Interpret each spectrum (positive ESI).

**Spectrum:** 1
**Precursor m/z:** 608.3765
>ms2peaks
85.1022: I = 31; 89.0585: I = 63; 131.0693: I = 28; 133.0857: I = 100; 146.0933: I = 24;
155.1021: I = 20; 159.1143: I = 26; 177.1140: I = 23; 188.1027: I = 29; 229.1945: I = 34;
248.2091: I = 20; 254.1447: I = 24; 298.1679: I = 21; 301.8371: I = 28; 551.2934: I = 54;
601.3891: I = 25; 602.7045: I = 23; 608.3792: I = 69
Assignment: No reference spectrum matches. Formula: undetermined. Small ions: 89.0585 C4H9O2+. Commonly read as 89.0585 (polyethylene glycol unit), though other structures fit. Observed at 6.2 min.

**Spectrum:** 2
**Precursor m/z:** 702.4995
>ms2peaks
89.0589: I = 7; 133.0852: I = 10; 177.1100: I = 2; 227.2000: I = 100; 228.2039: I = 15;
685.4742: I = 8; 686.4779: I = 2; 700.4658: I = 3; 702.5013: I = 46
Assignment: Likely CCCCCCCCCCCC(=O)OCCOCCOCCOCCOCCOCCOCCOCCOCCOCCOCCO or a close isomer (C34H68O13, [M+NH4]+). Likely class: Fatty Acyls. Observed at 6.2 min.
Peak formulas, by exact mass: m/z 89.0589 C4H9O2+ | m/z 133.0852 C6H13O3+ | m/z 227.2000 C14H27O2+ | m/z 685.4742 C34H69O13+ | m/z 702.5013 precursor
Ranked candidates for C34H68O13 [M+NH4]+: CCCCCCCCCCCC(=O)OCCOCCOCCOCCOCCOCCOCCOCCOCCOCCOCCO (0.76) | not listed (0.24)

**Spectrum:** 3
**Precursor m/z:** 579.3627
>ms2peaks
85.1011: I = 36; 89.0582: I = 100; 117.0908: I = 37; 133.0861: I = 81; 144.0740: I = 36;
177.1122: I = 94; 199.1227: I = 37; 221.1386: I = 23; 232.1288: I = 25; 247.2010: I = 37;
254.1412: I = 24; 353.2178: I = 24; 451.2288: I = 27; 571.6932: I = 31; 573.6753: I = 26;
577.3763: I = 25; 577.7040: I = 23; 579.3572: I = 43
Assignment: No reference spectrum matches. Formula: undetermined. Small ions: 133.0861 C6H13O3+, 85.1011 C6H13+. Commonly read as 133.0861 (polyethylene glycol unit), though other structures fit. Observed at 6.2 min.

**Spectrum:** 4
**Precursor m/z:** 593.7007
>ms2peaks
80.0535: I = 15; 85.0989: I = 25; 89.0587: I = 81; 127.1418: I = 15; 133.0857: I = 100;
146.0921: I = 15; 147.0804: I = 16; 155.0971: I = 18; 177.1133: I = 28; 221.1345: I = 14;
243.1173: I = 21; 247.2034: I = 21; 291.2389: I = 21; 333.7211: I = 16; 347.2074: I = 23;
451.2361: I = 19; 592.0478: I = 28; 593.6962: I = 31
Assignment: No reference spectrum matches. Formula: undetermined. Small ions: 89.0587 C4H9O2+. Commonly read as 89.0587 (polyethylene glycol unit), though other structures fit. Observed at 6.2 min.

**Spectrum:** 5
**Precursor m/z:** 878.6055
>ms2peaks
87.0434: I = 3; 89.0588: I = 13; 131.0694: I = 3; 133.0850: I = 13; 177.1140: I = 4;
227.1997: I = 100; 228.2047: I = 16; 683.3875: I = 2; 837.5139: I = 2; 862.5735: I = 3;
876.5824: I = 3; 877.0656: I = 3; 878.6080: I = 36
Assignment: Likely CCCCCCCCCCCC(=O)OCCOCCOCCOCCOCCOCCOCCOCCOCCOCCOCCOCCOCCOCCOCCO or a close isomer (C42H84O17, [M+NH4]+). Likely class: Fatty Acyls. Observed at 6.2 min.
Peak formulas, by exact mass: m/z 89.0588 C4H9O2+ | m/z 133.0850 C6H13O3+ | m/z 227.1997 C14H27O2+ | m/z 878.6080 precursor
Ranked candidates for C42H84O17 [M+NH4]+: CCCCCCCCCCCC(=O)OCCOCCOCCOCCOCCOCCOCCOCCOCCOCCOCCOCCOCCOCCOCCO (0.74) | not listed (0.26)

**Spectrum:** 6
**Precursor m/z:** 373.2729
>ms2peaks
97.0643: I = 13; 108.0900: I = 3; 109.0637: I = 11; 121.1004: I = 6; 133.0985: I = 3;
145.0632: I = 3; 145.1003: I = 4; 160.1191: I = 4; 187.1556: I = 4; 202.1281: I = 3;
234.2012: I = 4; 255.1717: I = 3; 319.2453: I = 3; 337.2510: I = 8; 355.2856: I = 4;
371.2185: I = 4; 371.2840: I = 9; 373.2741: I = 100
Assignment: Ion formula probably C24H37O3+. Observed at 6.0 min.

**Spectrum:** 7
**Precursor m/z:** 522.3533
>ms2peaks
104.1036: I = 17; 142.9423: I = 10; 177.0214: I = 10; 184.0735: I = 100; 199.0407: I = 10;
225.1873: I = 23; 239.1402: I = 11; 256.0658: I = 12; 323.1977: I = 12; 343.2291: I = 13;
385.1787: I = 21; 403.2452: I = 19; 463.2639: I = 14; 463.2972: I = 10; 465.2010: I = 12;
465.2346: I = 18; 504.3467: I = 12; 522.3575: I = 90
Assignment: Ion formula probably C26H53NO7P+. Likely class: Glycerophospholipids. Observed at 6.0 min.
Peak formulas, by exact mass: m/z 184.0735 C5H15NO4P+ | m/z 239.1402 C10H24O4P+ | m/z 323.1977 C15H32O5P+ | m/z 504.3467 C26H51NO6P+ | m/z 522.3575 precursor

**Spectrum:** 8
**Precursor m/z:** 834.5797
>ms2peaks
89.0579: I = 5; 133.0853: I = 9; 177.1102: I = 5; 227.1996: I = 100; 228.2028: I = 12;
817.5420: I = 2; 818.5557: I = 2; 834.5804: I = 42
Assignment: Likely CCCCCCCCCCCC(=O)OCCOCCOCCOCCOCCOCCOCCOCCOCCOCCOCCOCCOCCOCCO or a close isomer (C40H80O16, [M+NH4]+). Likely class: Fatty Acyls. Observed at 6.2 min.
Peak formulas, by exact mass: m/z 133.0853 C6H13O3+ | m/z 227.1996 C14H27O2+ | m/z 834.5804 precursor
Ranked candidates for C40H80O16 [M+NH4]+: CCCCCCCCCCCC(=O)OCCOCCOCCOCCOCCOCCOCCOCCOCCOCCOCCOCCOCCOCCO (0.76) | not listed (0.24)

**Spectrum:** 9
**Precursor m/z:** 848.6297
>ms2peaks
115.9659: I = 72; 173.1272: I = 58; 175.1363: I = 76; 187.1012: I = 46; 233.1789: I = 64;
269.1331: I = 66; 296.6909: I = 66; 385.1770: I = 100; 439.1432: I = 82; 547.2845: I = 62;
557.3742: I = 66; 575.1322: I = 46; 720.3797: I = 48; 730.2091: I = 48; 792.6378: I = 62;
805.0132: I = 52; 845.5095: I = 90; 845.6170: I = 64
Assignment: Ion formula probably C42H90NO15+. A better scan would help confirm this. Some main peaks are unassigned, so the spectrum may be mixed. Observed at 6.1 min.

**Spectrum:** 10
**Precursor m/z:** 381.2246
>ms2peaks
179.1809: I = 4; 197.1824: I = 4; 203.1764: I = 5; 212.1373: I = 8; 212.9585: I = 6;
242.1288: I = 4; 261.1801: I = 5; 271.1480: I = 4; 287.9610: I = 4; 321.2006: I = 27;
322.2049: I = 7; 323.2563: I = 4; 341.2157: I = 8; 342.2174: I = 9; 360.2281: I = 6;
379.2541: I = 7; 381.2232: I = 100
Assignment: Ion formula probably C19H34NaO6+. Observed at 6.1 min.

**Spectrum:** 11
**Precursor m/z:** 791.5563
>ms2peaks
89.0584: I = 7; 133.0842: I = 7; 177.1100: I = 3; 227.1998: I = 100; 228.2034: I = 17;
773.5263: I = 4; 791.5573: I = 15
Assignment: Tentatively CCCCCCCCCCCC(=O)OCCOCCOCCOCCOCCOCCOCCOCCOCCOCCOCCOCCOCCO or a related isomer (C38H76O15, [M+NH4]+). What was isolated is the M+1 isotope of that ion. Observed at 6.2 min.

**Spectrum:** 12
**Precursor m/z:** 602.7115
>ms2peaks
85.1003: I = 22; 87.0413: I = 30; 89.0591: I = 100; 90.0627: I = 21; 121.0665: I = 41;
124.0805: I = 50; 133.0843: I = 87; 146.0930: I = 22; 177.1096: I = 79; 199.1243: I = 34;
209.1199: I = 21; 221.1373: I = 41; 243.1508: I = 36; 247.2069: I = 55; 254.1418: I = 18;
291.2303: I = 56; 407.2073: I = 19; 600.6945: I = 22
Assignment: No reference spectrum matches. Formula: undetermined. Small ions: 89.0591 C4H9O2+, 85.1003 C6H13+. Commonly read as 89.0591 (polyethylene glycol unit), though other structures fit. Observed at 6.1 min.

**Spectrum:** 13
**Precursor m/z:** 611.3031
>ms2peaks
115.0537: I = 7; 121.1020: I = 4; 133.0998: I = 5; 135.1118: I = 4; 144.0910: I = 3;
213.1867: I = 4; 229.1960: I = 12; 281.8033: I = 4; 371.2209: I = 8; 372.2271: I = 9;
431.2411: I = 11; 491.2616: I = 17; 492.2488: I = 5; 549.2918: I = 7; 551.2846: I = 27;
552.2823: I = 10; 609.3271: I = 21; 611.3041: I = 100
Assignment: Ion formula probably C29H48NaO12+. Observed at 6.0 min.
Peak formulas, by exact mass: m/z 115.0537 C9H7+ | m/z 229.1960 C17H25+ | m/z 372.2271 C21H33NaO4+• | m/z 431.2411 C23H36NaO6+ | m/z 549.2918 C26H45O12+ | m/z 611.3041 precursor

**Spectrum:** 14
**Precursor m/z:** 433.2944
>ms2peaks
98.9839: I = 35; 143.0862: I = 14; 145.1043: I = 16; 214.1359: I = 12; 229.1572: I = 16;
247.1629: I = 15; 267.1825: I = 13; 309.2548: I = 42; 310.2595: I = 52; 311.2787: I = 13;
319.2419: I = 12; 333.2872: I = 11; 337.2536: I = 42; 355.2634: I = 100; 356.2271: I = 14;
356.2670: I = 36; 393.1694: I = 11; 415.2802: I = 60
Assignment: Ion C26H41O5+, likely [M+H]+ of C26H40O5; structure open. Observed at 6.0 min.

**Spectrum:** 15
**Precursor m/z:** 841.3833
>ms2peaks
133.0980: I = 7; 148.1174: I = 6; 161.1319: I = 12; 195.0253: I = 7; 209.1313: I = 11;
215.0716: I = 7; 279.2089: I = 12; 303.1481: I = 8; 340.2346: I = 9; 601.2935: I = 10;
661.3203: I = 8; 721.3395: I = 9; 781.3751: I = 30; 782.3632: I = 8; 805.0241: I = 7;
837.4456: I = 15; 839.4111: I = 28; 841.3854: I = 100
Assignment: Ion formula probably C41H54N8NaO10+. A better scan would help confirm this. Observed at 6.0 min.
Peak formulas, by exact mass: m/z 161.1319 C12H17+ | m/z 209.1313 C16H17+ | m/z 215.0716 C16H9N+• | m/z 661.3203 C35H42N8NaO4+ | m/z 781.3751 C40H52N7NaO8+• | m/z 782.3632 C40H51N6NaO9+• | m/z 841.3854 precursor

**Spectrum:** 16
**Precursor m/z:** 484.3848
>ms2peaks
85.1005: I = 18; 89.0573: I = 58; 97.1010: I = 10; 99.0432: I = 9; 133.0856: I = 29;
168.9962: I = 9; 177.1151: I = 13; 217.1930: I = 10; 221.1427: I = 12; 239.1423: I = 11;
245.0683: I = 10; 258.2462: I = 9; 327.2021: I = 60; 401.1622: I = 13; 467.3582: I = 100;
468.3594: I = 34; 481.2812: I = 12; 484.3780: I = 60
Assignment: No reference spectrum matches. Candidate ion formulas, none certain: C23H55N3O5P+ (67% of fragment height). Precursor loses NH3 to 467.3582. Small ions: 97.1010 C7H13+, 85.1005 C6H13+. Observed at 5.9 min.

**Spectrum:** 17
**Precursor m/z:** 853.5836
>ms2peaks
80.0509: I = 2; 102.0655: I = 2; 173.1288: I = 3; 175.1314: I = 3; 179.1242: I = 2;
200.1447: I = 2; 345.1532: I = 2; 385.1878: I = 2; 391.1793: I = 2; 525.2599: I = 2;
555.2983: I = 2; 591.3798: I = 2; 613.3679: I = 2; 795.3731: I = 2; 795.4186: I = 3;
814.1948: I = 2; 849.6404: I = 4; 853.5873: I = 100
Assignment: Ion formula probably C42H86NaO15+. This ion alone may not settle the call. Observed at 6.1 min.

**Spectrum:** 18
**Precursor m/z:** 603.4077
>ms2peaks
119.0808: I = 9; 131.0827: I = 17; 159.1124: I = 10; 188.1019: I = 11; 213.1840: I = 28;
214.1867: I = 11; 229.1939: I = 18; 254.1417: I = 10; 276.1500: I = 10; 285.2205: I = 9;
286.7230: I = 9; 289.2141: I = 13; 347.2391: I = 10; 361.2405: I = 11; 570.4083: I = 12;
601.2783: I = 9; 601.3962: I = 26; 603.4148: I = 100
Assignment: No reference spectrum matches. Formula: undetermined. Small ions: 119.0808 C4H11N2O2+. Observed at 5.9 min.

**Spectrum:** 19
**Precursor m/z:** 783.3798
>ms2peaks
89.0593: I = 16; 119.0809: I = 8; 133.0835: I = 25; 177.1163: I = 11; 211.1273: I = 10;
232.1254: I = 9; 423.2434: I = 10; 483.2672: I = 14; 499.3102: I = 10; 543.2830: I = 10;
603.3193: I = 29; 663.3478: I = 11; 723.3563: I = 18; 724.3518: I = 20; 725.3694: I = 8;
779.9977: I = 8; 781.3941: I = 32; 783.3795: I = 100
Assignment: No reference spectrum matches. Formula: undetermined. Precursor loses C2H4O2 to 723.3563. Small ions: 119.0809 C4H11N2O2+, 89.0593 C4H9O2+. Commonly read as 89.0593 (polyethylene glycol unit), though other structures fit. Observed at 6.1 min.

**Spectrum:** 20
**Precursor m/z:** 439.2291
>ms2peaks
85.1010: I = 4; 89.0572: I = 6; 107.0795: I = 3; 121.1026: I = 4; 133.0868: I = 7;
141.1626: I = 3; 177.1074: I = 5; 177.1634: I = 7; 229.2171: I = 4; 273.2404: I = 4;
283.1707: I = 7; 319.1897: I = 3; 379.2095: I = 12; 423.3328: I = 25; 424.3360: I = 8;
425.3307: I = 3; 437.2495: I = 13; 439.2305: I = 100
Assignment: Ion formula probably C21H36NaO8+. A better scan would help confirm this. Observed at 5.9 min.

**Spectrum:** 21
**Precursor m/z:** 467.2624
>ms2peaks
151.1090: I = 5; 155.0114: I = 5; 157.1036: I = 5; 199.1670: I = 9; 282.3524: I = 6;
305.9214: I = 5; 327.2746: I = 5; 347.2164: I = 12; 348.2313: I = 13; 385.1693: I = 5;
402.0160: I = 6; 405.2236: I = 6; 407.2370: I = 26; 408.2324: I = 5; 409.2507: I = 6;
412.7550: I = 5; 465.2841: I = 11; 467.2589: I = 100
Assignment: Composition C23H40NaO8+; not identified further. A better scan would help confirm this. Observed at 6.1 min.

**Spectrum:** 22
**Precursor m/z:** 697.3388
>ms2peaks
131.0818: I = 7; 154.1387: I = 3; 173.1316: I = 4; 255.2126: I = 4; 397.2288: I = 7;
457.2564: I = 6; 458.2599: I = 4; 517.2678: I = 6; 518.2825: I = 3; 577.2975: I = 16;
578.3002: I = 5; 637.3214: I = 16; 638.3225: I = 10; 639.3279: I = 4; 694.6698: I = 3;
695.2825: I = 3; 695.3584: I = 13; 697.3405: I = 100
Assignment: Ion formula probably C33H54NaO14+. A better scan would help confirm this. Observed at 6.0 min.

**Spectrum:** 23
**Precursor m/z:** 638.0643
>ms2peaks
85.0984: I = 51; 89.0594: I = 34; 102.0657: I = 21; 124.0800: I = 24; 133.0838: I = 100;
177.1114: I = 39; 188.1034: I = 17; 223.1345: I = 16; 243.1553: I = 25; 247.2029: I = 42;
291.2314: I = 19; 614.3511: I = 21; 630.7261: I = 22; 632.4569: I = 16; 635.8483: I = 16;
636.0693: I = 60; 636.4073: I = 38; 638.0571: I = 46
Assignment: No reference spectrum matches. Formula: undetermined. Small ions: 102.0657 C3H8N3O+, 89.0594 C4H9O2+. Commonly read as 89.0594 (polyethylene glycol unit), though other structures fit. Observed at 6.1 min.

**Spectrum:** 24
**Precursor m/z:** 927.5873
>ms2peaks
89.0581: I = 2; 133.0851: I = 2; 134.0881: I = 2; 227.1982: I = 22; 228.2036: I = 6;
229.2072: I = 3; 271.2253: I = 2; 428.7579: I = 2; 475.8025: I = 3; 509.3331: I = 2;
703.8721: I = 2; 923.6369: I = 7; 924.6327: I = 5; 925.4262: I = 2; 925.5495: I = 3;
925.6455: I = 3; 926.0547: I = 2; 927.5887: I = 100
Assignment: Ion formula probably C44H88NaO18+. A better scan would help confirm this. Observed at 6.2 min.

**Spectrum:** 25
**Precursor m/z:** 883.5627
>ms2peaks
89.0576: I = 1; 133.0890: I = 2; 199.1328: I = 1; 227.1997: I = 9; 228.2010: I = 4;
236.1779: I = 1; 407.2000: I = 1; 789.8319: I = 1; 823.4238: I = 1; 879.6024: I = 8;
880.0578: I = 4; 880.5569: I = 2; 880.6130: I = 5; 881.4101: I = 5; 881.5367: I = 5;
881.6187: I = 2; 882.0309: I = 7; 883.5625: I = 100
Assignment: Tentatively CCCCCCCCCCCC(=O)OCCOCCOCCOCCOCCOCCOCCOCCOCCOCCOCCOCCOCCOCCOCCO or a related isomer (C42H84O17, [M+Na]+). Observed at 6.2 min.

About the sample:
Source: Homo sapiens
MS platform: maXis
Study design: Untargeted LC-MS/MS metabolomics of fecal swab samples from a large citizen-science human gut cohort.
Material: feces
Extract: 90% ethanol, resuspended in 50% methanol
Clinical group: unhealthy (not otherwise specified)
Dataset: AmericanGut3K dataset
Keywords: Fecal
